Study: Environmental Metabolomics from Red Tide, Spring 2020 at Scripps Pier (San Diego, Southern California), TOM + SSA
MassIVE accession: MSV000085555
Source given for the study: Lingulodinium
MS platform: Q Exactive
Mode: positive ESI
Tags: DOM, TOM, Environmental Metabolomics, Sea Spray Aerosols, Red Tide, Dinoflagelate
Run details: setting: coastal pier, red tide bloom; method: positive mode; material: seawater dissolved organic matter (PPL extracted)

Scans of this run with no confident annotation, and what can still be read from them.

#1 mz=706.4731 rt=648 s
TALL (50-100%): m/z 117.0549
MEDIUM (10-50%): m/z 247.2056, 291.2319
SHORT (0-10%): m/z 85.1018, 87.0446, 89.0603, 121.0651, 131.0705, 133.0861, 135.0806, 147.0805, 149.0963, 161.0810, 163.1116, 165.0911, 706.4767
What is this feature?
[M+NH4]+ of C36H64O12; best candidate, uncertain: CCCCCCCCCc1ccc(OCCOCCOCCOCCOCCOCCOCCOCCOCCOCC(=O)OC)cc1. Likely class: Phenol ethers.
Structure candidates for C36H64O12 [M+NH4]+, most likely first: CCCCCCCCCc1ccc(OCCOCCOCCOCCOCCOCCOCCOCCOCCOCC(=O)OC)cc1 (62%); CCCCCCCCCc1ccc(OCCOCCOCCOCCOCCOCCOCCOCCOCCOCCC(=O)O)cc1 (6%); something else (32%)
Annotated peaks: 706.4767 = precursor; 291.2319 = C19H31O2+; 247.2056 = C17H27O+; 161.0810 = C7H13O4+; 147.0805 = C10H11O+; 121.0651 = C8H9O+; 117.0549 = C5H9O3+; 89.0603 = C4H9O2+; 87.0446 = C4H7O2+; 85.1018 = C6H13+

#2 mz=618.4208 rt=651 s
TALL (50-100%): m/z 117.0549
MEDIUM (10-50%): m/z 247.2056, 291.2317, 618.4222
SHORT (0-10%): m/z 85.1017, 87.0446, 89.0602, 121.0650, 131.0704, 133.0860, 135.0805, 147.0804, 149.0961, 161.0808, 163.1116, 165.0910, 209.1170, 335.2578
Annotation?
[M+NH4]+ of C32H56O10; a weak lead is CCCCCCCCCc1ccc(OCCOCCOCCOCCOCCOCCOCCOCC(=O)OC)cc1 or something close to it.
Structure candidates for C32H56O10 [M+NH4]+, most likely first: CCCCCCCCCc1ccc(OCCOCCOCCOCCOCCOCCOCCOCC(=O)OC)cc1 (35%); CCCCCCCCCc1ccc(OCCOCCOCCOCCOCCOCCOCCOCCC(=O)O)cc1 (7%); something else (58%)
Annotated peaks: 618.4222 = precursor; 291.2317 = C19H31O2+; 247.2056 = C17H27O+; 165.0910 = C10H13O2+; 161.0808 = C7H13O4+; 147.0804 = C10H11O+; 121.0650 = C8H9O+; 117.0549 = C5H9O3+; 89.0602 = C4H9O2+; 87.0446 = C4H7O2+; 85.1017 = C6H13+

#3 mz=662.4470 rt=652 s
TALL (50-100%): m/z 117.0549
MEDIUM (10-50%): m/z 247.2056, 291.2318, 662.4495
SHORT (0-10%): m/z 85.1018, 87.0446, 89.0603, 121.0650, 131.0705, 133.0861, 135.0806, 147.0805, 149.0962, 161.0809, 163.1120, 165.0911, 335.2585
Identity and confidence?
[M+NH4]+ of C34H60O11; a weak lead is CCCCCCCCCc1ccc(OCCOCCOCCOCCOCCOCCOCCOCCOCC(=O)OC)cc1 or something close to it.
Structure candidates for C34H60O11 [M+NH4]+, most likely first: CCCCCCCCCc1ccc(OCCOCCOCCOCCOCCOCCOCCOCCOCC(=O)OC)cc1 (40%); CCCCCCCCCc1ccc(OCCOCCOCCOCCOCCOCCOCCOCCOCCC(=O)O)cc1 (5%); CCC(C)(C)CC(C)(C)c1ccc(OCCOCCOCCOCCOCCOCCOCCOCCOCC(=O)OC)cc1 (in silico) (3%); something else (52%)
Annotated peaks: 662.4495 = precursor; 291.2318 = C19H31O2+; 247.2056 = C17H27O+; 165.0911 = C10H13O2+; 161.0809 = C7H13O4+; 147.0805 = C10H11O+; 121.0650 = C8H9O+; 117.0549 = C5H9O3+; 89.0603 = C4H9O2+; 87.0446 = C4H7O2+; 85.1018 = C6H13+

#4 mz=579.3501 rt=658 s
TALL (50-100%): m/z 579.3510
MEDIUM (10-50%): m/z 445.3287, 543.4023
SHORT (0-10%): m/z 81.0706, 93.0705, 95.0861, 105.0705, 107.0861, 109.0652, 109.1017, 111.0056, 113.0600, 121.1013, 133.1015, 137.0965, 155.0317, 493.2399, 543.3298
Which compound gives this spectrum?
The ion is C30H52NaO9+. This ion alone may not settle the call.

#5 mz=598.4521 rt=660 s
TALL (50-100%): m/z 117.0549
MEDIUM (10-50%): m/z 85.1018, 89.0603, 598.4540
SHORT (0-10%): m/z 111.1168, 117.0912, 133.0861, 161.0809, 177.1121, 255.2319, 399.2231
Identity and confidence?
[M+NH4]+ of C30H60O10; a weak lead is CCCCCCCCCCCCCOCCOCCOCCOCCOCCOCCOCCOCC(=O)OC or something close to it.
Structure candidates for C30H60O10 [M+NH4]+, most likely first: CCCCCCCCCCCCCOCCOCCOCCOCCOCCOCCOCCOCC(=O)OC (61%); something else (39%)
Annotated peaks: 598.4540 = precursor; 255.2319 = C16H31O2+; 161.0809 = C7H13O4+; 133.0861 = C6H13O3+; 117.0549 = C5H9O3+; 89.0603 = C4H9O2+; 85.1018 = C6H13+

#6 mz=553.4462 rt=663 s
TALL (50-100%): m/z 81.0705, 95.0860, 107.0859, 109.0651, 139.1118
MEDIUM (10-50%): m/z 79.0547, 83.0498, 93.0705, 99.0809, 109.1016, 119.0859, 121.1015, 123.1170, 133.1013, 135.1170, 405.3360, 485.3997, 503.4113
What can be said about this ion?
Fragments with one fitting formula: 139.1118 C9H15O+, 135.1170 C10H15+, 133.1013 C10H13+, 123.1170 C9H15+, 121.1015 C9H13+, 119.0859 C9H11+, 109.1016 C8H13+, 109.0651 C7H9O+, 107.0859 C8H11+, 99.0809 C6H11O+, 95.0860 C7H11+, 79.0547 C6H7+.

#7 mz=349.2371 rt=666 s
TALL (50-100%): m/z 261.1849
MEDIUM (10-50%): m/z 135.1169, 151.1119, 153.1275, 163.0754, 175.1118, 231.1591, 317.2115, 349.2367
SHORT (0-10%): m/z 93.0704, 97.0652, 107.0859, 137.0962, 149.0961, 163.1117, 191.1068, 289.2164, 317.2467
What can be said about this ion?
C21H33O4+; most likely C21H32O4 as [M+H]+. No structure assigned.
Annotated peaks: 349.2367 = precursor; 317.2115 = C20H29O3+; 289.2164 = C19H29O2+; 261.1849 = C17H25O2+; 231.1591 = C12H23O4+; 191.1068 = C12H15O2+; 175.1118 = C12H15O+; 163.1117 = C11H15O+; 163.0754 = C10H11O2+; 153.1275 = C10H17O+; 151.1119 = C10H15O+; 149.0961 = C10H13O+; 137.0962 = C9H13O+; 135.1169 = C10H15+; 107.0859 = C8H11+; 97.0652 = C6H9O+; 93.0704 = C7H9+

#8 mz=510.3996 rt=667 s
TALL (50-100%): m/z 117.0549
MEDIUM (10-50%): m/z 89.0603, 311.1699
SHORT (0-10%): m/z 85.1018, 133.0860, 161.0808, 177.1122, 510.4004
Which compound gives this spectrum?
[M+NH4]+ of C26H52O8; a weak lead is CCCCCCCCCCCCCOCCOCCOCCOCCOCCOCC(=O)OC or something close to it.
Structure candidates for C26H52O8 [M+NH4]+, most likely first: CCCCCCCCCCCCCOCCOCCOCCOCCOCCOCC(=O)OC (52%); something else (48%)
Annotated peaks: 510.4004 = precursor; 311.1699 = C13H27O8+; 161.0808 = C7H13O4+; 133.0860 = C6H13O3+; 117.0549 = C5H9O3+; 89.0603 = C4H9O2+; 85.1018 = C6H13+
